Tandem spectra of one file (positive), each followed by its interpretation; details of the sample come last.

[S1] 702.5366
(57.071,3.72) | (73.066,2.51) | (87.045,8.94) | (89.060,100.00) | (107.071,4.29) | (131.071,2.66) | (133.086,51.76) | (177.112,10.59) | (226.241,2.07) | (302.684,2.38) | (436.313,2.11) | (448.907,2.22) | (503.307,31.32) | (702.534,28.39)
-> C35H76NO12+; most likely C35H72O12 as [M+NH4]+. No structure assigned. Class: Organooxygen compounds. (p = 0.87). Eluted at 5.7 min.
Ranked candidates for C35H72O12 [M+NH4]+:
46% CCCCCCCCCCCCCOCCOCCOCCOCCOCCOCCOCCOCCOCCOCCOCCO
4% CC(C)CCCCCCCCCCOCCOCCOCCOCCOCCOCCOCCOCCOCCOCCOCCO
50% not listed
Peak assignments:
87.045 = C4H7O2+
89.060 = C4H9O2+
107.071 = C4H11O3+
133.086 = C6H13O3+
177.112 = C8H17O4+
503.307 = C22H47O12+
702.534 = C35H76NO12+ precursor

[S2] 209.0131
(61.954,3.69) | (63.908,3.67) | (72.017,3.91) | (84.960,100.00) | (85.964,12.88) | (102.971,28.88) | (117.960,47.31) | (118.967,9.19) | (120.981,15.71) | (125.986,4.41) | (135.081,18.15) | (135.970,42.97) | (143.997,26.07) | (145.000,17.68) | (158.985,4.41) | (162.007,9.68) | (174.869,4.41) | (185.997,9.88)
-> Reads as inorganic or metal-containing ion. (p = 0.80). Eluted at 5.8 min.

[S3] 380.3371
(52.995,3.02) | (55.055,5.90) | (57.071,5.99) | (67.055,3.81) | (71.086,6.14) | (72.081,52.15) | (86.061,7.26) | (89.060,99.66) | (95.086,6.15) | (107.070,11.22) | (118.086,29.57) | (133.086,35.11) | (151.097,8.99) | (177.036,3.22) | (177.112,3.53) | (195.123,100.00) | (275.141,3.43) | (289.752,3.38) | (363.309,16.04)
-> Tentative composition C20H46NO5+. (p = 0.74). Eluted at 5.8 min.
Peak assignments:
55.055 = C4H7+
57.071 = C4H9+
71.086 = C5H11+
95.086 = C7H11+
107.070 = C4H11O3+
151.097 = C6H15O4+
195.123 = C8H19O5+
363.309 = C20H43O5+ (loss of NH3)

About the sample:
Organism: Solanum tuberosum
Acquired on: Orbitrap
Extract: methanol with 1% acetic acid
Material: tuber skin (periderm)
Accession: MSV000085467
